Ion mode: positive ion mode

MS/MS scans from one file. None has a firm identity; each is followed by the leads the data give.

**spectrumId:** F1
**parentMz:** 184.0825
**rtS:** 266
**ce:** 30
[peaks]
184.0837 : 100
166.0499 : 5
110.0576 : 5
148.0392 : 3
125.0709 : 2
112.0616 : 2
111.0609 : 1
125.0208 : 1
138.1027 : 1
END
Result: Low-mass fragments fit 125.0709 C6H9N2O+.

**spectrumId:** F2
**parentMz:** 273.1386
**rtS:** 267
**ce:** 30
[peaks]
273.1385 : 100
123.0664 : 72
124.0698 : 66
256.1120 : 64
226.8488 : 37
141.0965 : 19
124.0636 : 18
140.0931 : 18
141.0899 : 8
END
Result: Ion formula C10H18N5O4+; adduct and structure open. What was isolated is the M+1 isotope of that ion.

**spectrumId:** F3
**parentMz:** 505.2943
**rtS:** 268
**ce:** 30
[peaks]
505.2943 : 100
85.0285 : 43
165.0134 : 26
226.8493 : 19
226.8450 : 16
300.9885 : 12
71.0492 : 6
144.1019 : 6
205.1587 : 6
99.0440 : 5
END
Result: Low-mass fragments fit 144.1019 C7H14NO2+, 99.0440 C5H7O2+, 85.0285 C4H5O2+, 71.0492 C4H7O+.

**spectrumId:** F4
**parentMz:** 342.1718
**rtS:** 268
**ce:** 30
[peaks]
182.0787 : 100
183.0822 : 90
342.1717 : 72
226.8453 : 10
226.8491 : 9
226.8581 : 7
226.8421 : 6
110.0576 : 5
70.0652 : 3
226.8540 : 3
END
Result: Ion formula probably C14H26N2NaO6+. What was isolated is the M+1 isotope of that ion.

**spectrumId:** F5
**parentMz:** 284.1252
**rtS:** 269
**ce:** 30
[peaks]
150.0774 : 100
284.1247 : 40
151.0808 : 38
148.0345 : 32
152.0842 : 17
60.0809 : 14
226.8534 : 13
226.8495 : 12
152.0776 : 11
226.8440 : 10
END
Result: Low-mass fragments fit 150.0774 C6H8N5+, 60.0809 C3H10N+.

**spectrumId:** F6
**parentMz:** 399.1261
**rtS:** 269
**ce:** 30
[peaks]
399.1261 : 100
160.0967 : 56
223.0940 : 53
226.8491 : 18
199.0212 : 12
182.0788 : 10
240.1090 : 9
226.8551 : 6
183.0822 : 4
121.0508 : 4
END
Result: Ion formula probably C16H24NaO10+.

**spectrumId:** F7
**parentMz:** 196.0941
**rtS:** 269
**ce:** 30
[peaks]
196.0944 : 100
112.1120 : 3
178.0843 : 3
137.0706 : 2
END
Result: Likely formula C8H15NO3 ([M+Na]+, ion C8H15NNaO3+).
Peak assignments: 112.1120 = C7H14N+; 178.0843 = C8H13NNaO2+; 196.0944 = precursor

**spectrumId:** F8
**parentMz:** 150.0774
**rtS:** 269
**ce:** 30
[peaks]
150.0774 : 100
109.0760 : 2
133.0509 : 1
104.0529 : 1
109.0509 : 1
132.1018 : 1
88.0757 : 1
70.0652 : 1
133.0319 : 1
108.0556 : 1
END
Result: Ion formula C6H8N5+; adduct and structure open.

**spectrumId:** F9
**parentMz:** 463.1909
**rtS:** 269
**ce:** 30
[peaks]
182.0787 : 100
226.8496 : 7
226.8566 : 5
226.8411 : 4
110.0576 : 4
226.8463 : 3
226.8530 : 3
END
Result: No annotation.

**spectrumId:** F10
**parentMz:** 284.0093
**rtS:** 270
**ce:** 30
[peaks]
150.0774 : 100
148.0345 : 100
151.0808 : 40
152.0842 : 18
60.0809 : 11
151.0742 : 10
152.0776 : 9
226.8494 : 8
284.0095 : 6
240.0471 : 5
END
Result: Low-mass fragments fit 60.0809 C3H10N+.

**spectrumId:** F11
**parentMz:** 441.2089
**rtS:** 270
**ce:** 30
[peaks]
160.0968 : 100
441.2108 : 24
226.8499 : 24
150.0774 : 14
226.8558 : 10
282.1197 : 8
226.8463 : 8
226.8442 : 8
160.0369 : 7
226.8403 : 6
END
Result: Low-mass fragments fit 160.0968 C7H14NO3+, 150.0774 C6H8N5+.

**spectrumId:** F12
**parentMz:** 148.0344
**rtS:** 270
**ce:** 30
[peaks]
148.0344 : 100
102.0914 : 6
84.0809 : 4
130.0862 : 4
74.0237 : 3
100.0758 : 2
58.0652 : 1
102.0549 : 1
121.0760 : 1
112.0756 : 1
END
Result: Low-mass fragments fit 74.0237 C2H4NO2+.

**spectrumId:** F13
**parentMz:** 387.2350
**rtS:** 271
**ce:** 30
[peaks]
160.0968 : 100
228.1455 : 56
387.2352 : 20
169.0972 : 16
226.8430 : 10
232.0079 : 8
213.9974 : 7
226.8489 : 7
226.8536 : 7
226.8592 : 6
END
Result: Low-mass fragments fit 169.0972 C8H13N2O2+, 160.0968 C7H14NO3+. Formula candidates: C16H31N6O5+, score 0.33.

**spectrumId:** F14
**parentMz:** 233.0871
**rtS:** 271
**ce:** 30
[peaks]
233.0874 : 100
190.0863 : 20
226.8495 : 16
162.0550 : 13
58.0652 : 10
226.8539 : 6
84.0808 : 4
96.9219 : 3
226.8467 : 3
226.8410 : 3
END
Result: Unknown.

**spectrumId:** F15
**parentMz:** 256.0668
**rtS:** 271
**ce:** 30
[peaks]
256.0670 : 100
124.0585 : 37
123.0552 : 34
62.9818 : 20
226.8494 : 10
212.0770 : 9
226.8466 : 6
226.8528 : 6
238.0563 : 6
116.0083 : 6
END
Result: Mass differences fit H2O to 238.0563, CO2 to 212.0770.

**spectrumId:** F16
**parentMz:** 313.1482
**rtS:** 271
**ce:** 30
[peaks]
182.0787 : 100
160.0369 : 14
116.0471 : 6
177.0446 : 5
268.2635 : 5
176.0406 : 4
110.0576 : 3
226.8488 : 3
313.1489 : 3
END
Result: Formula candidates: C11H22N4NaO5+, score 0.10.

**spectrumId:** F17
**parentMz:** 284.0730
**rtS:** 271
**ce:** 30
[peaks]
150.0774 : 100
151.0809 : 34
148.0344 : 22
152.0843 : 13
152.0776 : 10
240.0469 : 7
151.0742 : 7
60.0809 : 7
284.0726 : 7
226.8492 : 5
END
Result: Low-mass fragments fit 60.0809 C3H10N+.

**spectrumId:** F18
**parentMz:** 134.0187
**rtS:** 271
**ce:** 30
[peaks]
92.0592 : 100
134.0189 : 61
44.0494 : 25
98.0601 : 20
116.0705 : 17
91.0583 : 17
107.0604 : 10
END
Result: Unknown.

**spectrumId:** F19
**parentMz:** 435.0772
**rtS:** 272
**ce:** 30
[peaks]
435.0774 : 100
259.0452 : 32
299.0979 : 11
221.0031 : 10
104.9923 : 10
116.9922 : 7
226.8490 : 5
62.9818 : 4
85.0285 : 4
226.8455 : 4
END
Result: Mass differences fit C6H8O6 to 259.0452. Low-mass fragments fit 85.0285 C4H5O2+.

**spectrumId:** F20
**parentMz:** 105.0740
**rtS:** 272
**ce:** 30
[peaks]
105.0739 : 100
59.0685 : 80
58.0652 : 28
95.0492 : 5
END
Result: Ion formula C4H10NO2+; adduct and structure open. What was isolated is the M+1 isotope of that ion.

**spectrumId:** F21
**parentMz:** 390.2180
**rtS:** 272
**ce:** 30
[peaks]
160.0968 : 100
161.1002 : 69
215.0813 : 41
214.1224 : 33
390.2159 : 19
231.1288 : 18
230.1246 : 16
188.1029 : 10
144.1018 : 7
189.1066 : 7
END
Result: Low-mass fragments fit 160.0968 C7H14NO3+, 144.1018 C7H14NO2+.

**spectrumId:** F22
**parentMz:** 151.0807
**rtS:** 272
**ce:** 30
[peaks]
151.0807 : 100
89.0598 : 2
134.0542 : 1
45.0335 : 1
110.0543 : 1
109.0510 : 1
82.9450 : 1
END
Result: Ion formula C6H8N5+; adduct and structure open. What was isolated is the M+1 isotope of that ion.

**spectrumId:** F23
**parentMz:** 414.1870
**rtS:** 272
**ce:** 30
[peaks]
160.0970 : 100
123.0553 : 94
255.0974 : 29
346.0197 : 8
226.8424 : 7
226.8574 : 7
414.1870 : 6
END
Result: Formula candidates: C18H28N3O8+, score 0.50. The first would be C18H27N3O8 as [M+H]+. Assuming C18H28N3O8+: peaks explained: 255.0974 C11H15N2O5+, 160.0970 C7H14NO3+, 123.0553 C6H7N2O+.

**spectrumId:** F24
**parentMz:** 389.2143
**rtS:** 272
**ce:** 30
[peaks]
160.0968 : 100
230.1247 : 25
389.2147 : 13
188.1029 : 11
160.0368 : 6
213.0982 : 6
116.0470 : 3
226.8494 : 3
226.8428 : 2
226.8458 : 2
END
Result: Low-mass fragments fit 160.0968 C7H14NO3+.

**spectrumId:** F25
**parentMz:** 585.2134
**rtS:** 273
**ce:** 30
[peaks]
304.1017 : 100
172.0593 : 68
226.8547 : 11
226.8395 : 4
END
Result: Tentatively 1-Methyladenosine, Cn1cnc2c(ncn2C2OC(CO)C(O)C2O)c1=N or a related isomer (C11H15N5O4, [2M+Na]+). This ion alone may not settle the call.
Peak assignments: 172.0593 = C6H7N5Na+

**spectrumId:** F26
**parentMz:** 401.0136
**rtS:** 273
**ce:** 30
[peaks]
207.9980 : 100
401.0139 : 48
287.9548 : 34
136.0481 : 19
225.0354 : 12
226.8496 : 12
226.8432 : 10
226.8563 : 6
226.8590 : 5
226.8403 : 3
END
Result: Formula candidates: C10H15N2O11P2+, score 0.13.

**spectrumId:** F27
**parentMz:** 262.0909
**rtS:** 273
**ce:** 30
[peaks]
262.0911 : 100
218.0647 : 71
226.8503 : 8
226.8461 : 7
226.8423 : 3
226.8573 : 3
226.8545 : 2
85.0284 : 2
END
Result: [M+Na]+ of C9H13N5O3, probably Dihydrobiopterin, CC(O)C(O)C1=Nc2c([nH]c(N)nc2=O)NC1. Class: Pteridines and derivatives. This ion alone may not settle the call.
Peak assignments: 218.0647 = C7H9N5NaO2+; 262.0911 = precursor

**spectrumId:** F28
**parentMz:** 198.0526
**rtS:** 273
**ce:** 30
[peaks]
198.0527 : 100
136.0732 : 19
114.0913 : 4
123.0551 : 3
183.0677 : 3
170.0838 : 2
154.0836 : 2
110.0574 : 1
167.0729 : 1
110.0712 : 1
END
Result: Low-mass fragments fit 123.0551 C6H7N2O+, 114.0913 C6H12NO+, 110.0712 C5H8N3+.

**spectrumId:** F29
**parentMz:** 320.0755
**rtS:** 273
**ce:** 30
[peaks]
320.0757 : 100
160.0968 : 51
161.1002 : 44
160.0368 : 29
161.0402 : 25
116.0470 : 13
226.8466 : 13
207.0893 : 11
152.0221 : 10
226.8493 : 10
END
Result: Ion formula C11H15KN5O4+; adduct and structure open. This ion alone may not settle the call.

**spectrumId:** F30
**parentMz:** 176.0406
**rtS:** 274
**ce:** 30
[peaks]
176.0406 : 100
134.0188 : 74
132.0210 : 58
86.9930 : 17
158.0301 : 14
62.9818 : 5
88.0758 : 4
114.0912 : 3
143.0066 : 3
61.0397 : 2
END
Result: Mass differences fit H2O to 158.0301.

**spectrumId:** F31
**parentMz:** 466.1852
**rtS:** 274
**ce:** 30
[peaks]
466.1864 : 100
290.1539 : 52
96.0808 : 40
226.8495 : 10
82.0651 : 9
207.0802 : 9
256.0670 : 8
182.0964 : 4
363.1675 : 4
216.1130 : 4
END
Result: Mass differences fit C6H8O6 to 290.1539. Low-mass fragments fit 96.0808 C6H10N+, 82.0651 C5H8N+. Formula candidates: C18H32N3O9S+, score 0.32.

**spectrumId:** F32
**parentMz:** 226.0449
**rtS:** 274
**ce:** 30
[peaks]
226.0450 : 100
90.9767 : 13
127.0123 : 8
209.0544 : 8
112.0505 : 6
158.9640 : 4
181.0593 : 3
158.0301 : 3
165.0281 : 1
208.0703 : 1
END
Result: Low-mass fragments fit 112.0505 C4H6N3O+.

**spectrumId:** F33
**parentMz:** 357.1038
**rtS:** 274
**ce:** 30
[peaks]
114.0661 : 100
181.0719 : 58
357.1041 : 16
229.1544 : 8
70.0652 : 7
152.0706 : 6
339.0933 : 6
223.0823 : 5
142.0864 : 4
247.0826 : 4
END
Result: Mass differences fit C6H8O6 to 181.0719. Formula candidates: C13H17N4O8+, score 0.90. The first would be C13H16N4O8 as [M+H]+. Assuming C13H17N4O8+: assigned ions: 339.0933 C13H15N4O7+, 223.0823 C9H11N4O3+, 181.0719 C7H9N4O2+, 152.0706 C8H10NO2+, 142.0864 C7H12NO2+, 114.0661 C4H8N3O+, 70.0652 C4H8N+.

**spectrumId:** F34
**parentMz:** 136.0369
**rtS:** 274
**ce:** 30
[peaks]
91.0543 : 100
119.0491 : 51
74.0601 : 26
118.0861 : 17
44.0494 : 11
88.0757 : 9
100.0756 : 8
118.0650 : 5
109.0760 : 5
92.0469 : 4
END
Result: Ion formula probably C5H7NNaO2+. May be an in-source fragment.
